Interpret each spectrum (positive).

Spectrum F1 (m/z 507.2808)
505.297(14)
504.282(21)
417.272(20)
416.263(39)
402.248(16) C20H36NO7+
331.073(25)
277.117(21) C14H17N2O4+
256.041(20)
250.121(25)
249.124(67) C13H17N2O3+
244.133(13) C15H18NO2+
233.165(14) C14H21N2O+
233.092(21) C12H13N2O3+
231.115(43)
229.155(54) C11H21N2O3+
228.047(65)
215.136(22)
204.104(16)
201.127(14) C14H17O+
187.106(18)
186.091(20) C12H12NO+
136.076(44) C8H10NO+
130.066(18) C9H8N+
129.103(19) C6H13N2O+
120.081(100)
110.070(22)
104.054(19)
86.099(20)
Call: Tentative composition C25H39N4O7+. (p = 0.77). Eluted at 234 s.

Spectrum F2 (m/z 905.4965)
905.499(58) precursor
887.499(7)
817.450(8) C39H61N8O11+ loss of C4H8O2
816.448(13) C40H62N7O11+ loss of C3H7NO2
798.437(8) C40H60N7O10+
693.352(19)
654.393(8)
653.380(31)
635.371(15)
604.300(9)
594.303(13)
593.304(27)
592.298(100)
540.301(13)
504.248(8)
503.249(14)
475.258(8)
441.237(24)
367.221(9)
366.201(14)
357.216(18)
341.194(21)
340.184(59) C11H26N5O7+
314.206(23)
229.152(7)
228.106(10)
227.099(36)
213.158(23)
Call: Tentative composition C43H69N8O13+. (p = 0.65). Eluted at 235 s.

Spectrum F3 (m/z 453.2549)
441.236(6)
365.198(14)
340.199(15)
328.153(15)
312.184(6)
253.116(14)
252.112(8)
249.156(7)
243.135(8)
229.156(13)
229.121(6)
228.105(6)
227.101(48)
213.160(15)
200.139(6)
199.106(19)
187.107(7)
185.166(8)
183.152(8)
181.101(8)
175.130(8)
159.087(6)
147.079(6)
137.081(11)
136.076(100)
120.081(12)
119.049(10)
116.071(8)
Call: Small ions: 116.071 C5H10NO2+. No formula scored well. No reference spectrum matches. Eluted at 235 s.

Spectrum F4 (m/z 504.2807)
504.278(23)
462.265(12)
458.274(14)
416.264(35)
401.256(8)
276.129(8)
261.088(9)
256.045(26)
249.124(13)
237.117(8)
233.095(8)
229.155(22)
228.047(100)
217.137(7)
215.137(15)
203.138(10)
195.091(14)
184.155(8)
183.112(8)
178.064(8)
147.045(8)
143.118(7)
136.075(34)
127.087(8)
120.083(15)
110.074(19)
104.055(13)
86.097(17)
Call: Mass differences fit CH2O2 to 458.274. Small ions: 86.097 C5H12N+. Possible markers: 86.097 (leucine or isoleucine immonium). No formula scored well. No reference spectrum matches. Eluted at 235 s.

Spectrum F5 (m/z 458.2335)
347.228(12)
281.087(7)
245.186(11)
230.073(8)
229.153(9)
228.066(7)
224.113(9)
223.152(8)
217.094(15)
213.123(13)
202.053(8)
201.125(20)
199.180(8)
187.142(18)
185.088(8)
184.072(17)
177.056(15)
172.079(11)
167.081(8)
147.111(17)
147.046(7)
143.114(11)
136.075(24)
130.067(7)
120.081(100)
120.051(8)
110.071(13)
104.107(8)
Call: Small ions: 104.107 C5H14NO+. No formula scored well. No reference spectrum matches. Eluted at 237 s.

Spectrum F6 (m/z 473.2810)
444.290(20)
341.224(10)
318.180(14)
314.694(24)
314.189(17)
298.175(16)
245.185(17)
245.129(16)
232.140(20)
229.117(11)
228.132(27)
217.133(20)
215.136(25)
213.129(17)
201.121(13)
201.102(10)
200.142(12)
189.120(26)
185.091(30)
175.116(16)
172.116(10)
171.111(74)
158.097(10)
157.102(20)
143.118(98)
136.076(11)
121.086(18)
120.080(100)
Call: Small ions: 158.097 C11H12N+, 157.102 C12H13+. No formula scored well. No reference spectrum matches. Eluted at 238 s.

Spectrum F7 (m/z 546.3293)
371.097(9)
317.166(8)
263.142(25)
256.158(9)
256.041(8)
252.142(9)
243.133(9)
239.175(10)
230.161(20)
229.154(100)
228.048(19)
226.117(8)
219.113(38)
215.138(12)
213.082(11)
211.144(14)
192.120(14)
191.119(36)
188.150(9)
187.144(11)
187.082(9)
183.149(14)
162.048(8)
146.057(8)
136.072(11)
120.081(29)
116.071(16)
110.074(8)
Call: Small ions: 116.071 C5H10NO2+. No formula scored well. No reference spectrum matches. Eluted at 241 s.

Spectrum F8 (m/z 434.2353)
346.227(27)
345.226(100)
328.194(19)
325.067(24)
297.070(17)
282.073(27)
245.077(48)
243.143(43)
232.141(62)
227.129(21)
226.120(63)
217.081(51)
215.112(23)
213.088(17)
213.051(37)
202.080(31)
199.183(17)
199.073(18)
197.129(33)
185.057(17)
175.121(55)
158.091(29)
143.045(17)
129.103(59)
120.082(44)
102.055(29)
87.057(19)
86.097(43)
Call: Small ions: 129.103 C6H13N2O+, 102.055 C4H8NO2+, 86.097 C5H12N+. Possible markers: 86.097 (leucine or isoleucine immonium). No formula scored well. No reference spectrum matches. Eluted at 243 s.

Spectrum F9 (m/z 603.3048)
470.228(13) C25H32N3O6+
442.236(9)
341.170(7) C16H25N2O6+
324.157(9)
323.157(39) C11H23N4O7+
313.170(13)
296.168(19)
295.164(100) C15H23N2O4+
267.163(7)
264.141(7)
263.138(33) C14H19N2O3+
251.138(7) C13H19N2O3+
215.136(13)
210.075(25)
207.063(15) C6H11N2O6+
201.123(13) C9H17N2O3+
200.092(19) C9H14NO4+
197.127(11) C10H17N2O2+
196.127(7)
185.166(19) C10H21N2O+
183.091(12) C12H11N2+
182.081(63) C9H12NO3+
171.116(11) C13H15+
165.090(18)
136.072(7) C3H10N3O3+
129.106(8)
120.080(19)
116.074(14)
Call: Tentative composition C30H43N4O9+. (p = 0.69). Eluted at 243 s.

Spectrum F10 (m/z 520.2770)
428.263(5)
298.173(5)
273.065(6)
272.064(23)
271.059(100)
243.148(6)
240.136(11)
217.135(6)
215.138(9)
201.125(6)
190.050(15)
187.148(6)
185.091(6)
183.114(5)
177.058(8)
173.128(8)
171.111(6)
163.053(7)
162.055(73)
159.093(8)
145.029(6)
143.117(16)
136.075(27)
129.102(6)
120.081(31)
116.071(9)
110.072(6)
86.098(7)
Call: Small ions: 116.071 C5H10NO2+. No formula scored well. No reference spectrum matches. Eluted at 244 s.

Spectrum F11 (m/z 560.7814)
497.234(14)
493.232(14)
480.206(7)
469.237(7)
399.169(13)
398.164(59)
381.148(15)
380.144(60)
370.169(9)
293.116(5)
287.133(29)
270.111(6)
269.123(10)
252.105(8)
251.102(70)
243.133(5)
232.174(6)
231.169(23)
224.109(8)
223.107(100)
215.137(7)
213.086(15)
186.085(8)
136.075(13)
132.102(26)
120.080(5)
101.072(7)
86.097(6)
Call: Small ions: 101.072 C4H9N2O+, 86.097 C5H12N+. No formula scored well. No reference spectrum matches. Eluted at 245 s.

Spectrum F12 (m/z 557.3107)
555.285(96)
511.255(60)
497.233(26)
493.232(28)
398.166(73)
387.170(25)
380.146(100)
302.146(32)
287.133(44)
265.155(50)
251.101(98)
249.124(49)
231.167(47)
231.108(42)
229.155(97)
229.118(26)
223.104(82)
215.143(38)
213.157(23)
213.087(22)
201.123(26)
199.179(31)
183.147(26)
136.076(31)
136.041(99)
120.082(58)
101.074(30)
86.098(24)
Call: Small ions: 86.098 C5H12N+. Possible markers: 86.098 (leucine or isoleucine immonium). No formula scored well. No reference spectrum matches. Eluted at 245 s.

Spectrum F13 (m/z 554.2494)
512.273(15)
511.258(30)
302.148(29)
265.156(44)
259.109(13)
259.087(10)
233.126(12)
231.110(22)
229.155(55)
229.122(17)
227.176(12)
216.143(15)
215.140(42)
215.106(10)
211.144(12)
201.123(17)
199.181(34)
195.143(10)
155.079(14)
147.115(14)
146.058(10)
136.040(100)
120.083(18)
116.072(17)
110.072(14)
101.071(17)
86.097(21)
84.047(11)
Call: Small ions: 101.071 C4H9N2O+, 86.097 C5H12N+. Possible markers: 86.097 (leucine or isoleucine immonium). No formula scored well. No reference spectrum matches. Eluted at 245 s.

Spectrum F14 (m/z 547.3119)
319.164(11)
292.174(7)
291.170(33) C16H23N2O3+
267.135(2)
229.156(6) C11H21N2O3+
185.159(2)
179.088(11)
178.086(100) C10H12NO2+
173.128(3)
171.152(2)
159.092(4)
136.078(4)
120.081(5)
116.071(9) C5H10NO2+
86.098(4)
Call: Likely formula C28H42N4O7 ([M+H]+, ion C28H43N4O7+). (p = 0.79). Eluted at 246 s.

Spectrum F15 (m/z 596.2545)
480.280(8)
478.271(5)
464.275(9)
463.275(33)
462.272(100)
354.174(9)
338.256(22)
337.254(62)
319.243(31) C24H31+
295.247(7) C19H35S+
255.211(8) C19H27+
243.172(7)
241.200(13) C15H29S+
229.158(5) C16H21O+
228.141(7) C12H22NOS+
227.180(13) C17H23+
227.148(17) C13H23OS+
225.156(7)
213.162(8) C16H21+
211.144(5)
209.133(14) C16H17+
208.063(27) C7H14NO4S+
201.170(6)
199.149(14) C15H19+
159.116(6) C12H15+
145.098(5)
129.107(6)
126.023(28) C2H8NO3S+
Call: [M+H]+ of C26H45NO10S2; a weak lead is 3-Sulfocholyltaurine, CC(CCC(=O)NCCS(=O)(=O)O)C1CCC2C3C(O)CC4CC(OS(=O)(=O)O)CCC4(C)C3CC(O)C12C or something close to it. (p = 0.52). Eluted at 250 s.
Structure candidates for C26H45NO10S2 [M+H]+, most likely first: 3-Sulfocholyltaurine, CC(CCC(=O)NCCS(=O)(=O)O)C1CCC2C3C(O)CC4CC(OS(=O)(=O)O)CCC4(C)C3CC(O)C12C (40%) | CC(CCC(=O)NCCS(=O)(=O)O)C1CCC2C3C(OS(=O)(=O)O)CC4CC(O)CCC4(C)C3CC(O)C12C (13%) | CC(CCC(=O)NCCS(=O)(=O)O)C1CCC2C3C(OS(=O)(=O)O)C(O)C4CC(O)CCC4(C)C3CCC12C (6%) | not listed (41%)

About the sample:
Organism or sample type: Mus musculus
Acquired on: maXis
Study design: Antibiotic-treated mice were gavaged with individual bile acids (glycocholic, taurocholic, tyrosocholic, or a phenylalanocholic/leucocholic/tyrosocholic mix) or vehicle. Tissues and blood from many body sites were profiled by LC-MS to map bile acid distribution.
Sample metadata: material: caecum; extract: methanol-water (7:3); health: healthy; method: C18 reverse phase, ESI positive, maXis Impact HD; treatment: vehicle gavage; background: antibiotic treated (ampicillin, vancomycin, neomycin, metronidazole)
Title: Antibiotic Mice All Tissue
Keywords: Antibiotics, Bile Acids, Mice tissue
